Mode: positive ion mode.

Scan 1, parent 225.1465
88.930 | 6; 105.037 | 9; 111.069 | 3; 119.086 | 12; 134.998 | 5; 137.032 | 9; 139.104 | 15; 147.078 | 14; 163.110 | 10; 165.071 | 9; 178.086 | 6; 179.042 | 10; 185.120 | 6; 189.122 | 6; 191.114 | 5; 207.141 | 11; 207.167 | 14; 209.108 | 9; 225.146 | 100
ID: Ion formula probably C13H21O3+. A better scan would help confirm this. RT = 191 s

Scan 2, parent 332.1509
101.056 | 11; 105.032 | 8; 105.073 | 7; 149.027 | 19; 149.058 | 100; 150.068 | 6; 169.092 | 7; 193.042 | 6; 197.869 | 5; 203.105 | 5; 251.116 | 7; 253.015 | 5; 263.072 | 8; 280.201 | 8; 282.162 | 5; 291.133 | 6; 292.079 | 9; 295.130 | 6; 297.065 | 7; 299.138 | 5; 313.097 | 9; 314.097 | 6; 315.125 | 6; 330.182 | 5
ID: Ion formula C18H22NO5+; adduct and structure open. A better scan would help confirm this. Confidence 0.91. RT = 192 s.
Peak assignments: m/z 105.032 C7H5O+; m/z 149.058 C9H9O2+; m/z 203.105 C13H15O2+; m/z 315.125 C18H19O5+ (loss of NH3)

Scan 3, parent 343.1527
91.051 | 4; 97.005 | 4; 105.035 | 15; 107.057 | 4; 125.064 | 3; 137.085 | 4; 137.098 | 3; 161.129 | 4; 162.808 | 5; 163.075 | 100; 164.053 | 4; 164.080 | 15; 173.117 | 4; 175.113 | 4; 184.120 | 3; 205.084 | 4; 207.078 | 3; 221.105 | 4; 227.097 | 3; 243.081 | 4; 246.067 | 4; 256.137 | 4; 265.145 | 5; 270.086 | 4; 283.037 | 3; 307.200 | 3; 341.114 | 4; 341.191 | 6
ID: [M+H]+ of C20H22O5, probably Di(propylene glycol) dibenzoate, CC(COCC(C)OC(=O)c1ccccc1)OC(=O)c1ccccc1. Confidence 0.80. RT = 192 s.
Peak assignments: m/z 105.035 C7H5O+ benzoyl; m/z 163.075 C10H11O2+ from *CC(C)OC(=O)c1ccccc1; m/z 175.113 C12H15O+
Structure candidates for C20H22O5 [M+H]+, most likely first: 80% Di(propylene glycol) dibenzoate, CC(COCC(C)OC(=O)c1ccccc1)OC(=O)c1ccccc1; 6% 2-(2-benzoyloxypropoxy)propyl benzoate, CC(COC(=O)c1ccccc1)OCC(C)OC(=O)c1ccccc1; 14% none of these

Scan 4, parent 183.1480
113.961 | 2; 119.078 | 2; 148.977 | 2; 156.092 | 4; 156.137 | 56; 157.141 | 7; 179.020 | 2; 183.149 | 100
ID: Ion C10H19N2O+, likely [M+H]+ of C10H18N2O; structure open. A better scan would help confirm this. Confidence 0.92. RT = 193 s.
Peak assignments: m/z 156.137 C9H18NO+ (loss of HCN); m/z 183.149 C10H19N2O+ (precursor)

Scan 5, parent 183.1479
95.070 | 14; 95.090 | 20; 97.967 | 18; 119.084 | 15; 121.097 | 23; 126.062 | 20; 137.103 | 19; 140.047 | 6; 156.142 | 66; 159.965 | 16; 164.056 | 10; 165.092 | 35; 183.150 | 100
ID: Ion formula C10H19N2O+; adduct and structure open. A better scan would help confirm this. Some main peaks are unassigned, so the spectrum may be mixed. RT = 201 s

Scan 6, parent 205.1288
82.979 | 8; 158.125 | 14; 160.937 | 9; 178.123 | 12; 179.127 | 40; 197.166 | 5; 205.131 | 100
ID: Ion formula probably C10H18N2NaO+. A better scan would help confirm this. RT = 202 s

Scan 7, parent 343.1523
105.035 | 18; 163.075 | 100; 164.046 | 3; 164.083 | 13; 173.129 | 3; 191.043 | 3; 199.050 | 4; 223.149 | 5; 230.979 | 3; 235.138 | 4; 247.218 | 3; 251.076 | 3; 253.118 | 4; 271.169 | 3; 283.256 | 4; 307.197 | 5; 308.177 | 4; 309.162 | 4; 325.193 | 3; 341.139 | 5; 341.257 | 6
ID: [M+H]+ of C20H22O5; best candidate, uncertain: Di(propylene glycol) dibenzoate, CC(COCC(C)OC(=O)c1ccccc1)OC(=O)c1ccccc1. Confidence 0.62. RT = 202 s.
Peak assignments: m/z 105.035 C7H5O+; m/z 163.075 C10H11O2+; m/z 223.149 C17H19+
Structure candidates for C20H22O5 [M+H]+, most likely first: 62% Di(propylene glycol) dibenzoate, CC(COCC(C)OC(=O)c1ccccc1)OC(=O)c1ccccc1; 8% 2-(2-benzoyloxypropoxy)propyl benzoate, CC(COC(=O)c1ccccc1)OCC(C)OC(=O)c1ccccc1; 8% 3-(3-benzoyloxypropoxy)propyl benzoate, O=C(OCCCOCCCOC(=O)c1ccccc1)c1ccccc1; 22% none of these

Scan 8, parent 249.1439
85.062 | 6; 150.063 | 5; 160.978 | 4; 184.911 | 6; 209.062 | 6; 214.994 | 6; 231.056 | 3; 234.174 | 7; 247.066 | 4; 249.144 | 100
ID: Ion formula probably C13H22NaO3+. This ion alone may not settle the call. RT = 202 s

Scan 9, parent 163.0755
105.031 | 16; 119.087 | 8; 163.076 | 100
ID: Ion formula probably C10H11O2+. Possibly formed in the source. RT = 203 s

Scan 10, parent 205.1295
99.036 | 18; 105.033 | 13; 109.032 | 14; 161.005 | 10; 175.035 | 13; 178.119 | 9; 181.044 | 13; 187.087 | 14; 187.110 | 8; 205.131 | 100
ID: Ion formula probably C10H18N2NaO+. A better scan would help confirm this. RT = 203 s

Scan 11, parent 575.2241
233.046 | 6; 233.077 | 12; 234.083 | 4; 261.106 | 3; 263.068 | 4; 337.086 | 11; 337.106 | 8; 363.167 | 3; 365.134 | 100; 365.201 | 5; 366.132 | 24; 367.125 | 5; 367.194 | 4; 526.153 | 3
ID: Ion C31H36NaO9+, likely [M+Na]+ of C31H36O9; structure open. A better scan would help confirm this. Confidence 0.73. RT = 203 s.
Peak assignments: m/z 233.046 C12H9O5+; m/z 233.077 C11H14NaO4+

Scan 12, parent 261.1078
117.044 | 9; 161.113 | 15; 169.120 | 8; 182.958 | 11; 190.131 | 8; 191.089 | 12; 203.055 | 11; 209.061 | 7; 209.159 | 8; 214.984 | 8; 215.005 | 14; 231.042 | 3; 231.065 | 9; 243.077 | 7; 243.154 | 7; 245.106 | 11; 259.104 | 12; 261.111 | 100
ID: Ion formula probably C13H18NaO4+. This ion alone may not settle the call. RT = 203 s

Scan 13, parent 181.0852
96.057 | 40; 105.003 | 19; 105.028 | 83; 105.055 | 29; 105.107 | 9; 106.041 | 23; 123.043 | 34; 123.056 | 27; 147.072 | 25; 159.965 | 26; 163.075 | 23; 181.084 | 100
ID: Ion formula probably C10H13O3+. RT = 205 s

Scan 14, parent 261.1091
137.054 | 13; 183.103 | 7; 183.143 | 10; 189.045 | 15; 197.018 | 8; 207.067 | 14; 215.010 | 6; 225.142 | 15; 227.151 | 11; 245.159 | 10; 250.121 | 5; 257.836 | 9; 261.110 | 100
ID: Ion formula probably C13H18NaO4+. This ion alone may not settle the call. RT = 206 s

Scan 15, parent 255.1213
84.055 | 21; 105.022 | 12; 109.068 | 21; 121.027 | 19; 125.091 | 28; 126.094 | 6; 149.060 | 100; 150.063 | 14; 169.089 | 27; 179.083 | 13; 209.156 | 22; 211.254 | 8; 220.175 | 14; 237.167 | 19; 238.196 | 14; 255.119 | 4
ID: Ion formula probably C13H19O5+. A better scan would help confirm this. RT = 207 s

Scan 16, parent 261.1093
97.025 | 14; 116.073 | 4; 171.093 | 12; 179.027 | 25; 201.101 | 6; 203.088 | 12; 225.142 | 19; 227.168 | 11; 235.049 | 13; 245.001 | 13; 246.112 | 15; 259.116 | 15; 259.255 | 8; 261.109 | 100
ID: Ion formula probably C13H18NaO4+. This ion alone may not settle the call. Some main peaks are unassigned, so the spectrum may be mixed. RT = 207 s

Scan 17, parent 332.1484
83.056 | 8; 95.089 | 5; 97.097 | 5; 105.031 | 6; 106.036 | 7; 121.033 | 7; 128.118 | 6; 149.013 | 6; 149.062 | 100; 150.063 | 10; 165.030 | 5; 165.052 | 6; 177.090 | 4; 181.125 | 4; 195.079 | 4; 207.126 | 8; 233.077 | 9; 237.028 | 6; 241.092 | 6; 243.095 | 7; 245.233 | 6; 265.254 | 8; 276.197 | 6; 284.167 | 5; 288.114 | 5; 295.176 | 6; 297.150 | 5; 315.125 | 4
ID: Ion formula probably C18H22NO5+. A better scan would help confirm this. Some main peaks are unassigned, so the spectrum may be mixed. RT = 207 s

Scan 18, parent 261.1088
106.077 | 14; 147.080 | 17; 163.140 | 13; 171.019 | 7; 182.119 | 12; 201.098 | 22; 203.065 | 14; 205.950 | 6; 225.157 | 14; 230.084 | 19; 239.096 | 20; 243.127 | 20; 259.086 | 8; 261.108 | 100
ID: Ion formula probably C13H18NaO4+. This ion alone may not settle the call. RT = 208 s

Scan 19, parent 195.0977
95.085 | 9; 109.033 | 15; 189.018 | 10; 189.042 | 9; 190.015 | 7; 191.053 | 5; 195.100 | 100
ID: Ion formula C9H16NaO3+; adduct and structure open. This ion alone may not settle the call. RT = 210 s

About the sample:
Source given for the study: environmental samples
Acquired on: maXis
Material: soil swab near human cadaver
Method: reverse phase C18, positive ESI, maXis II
Treatment: cadaver decomposition
Setting: temperate forest facility
Data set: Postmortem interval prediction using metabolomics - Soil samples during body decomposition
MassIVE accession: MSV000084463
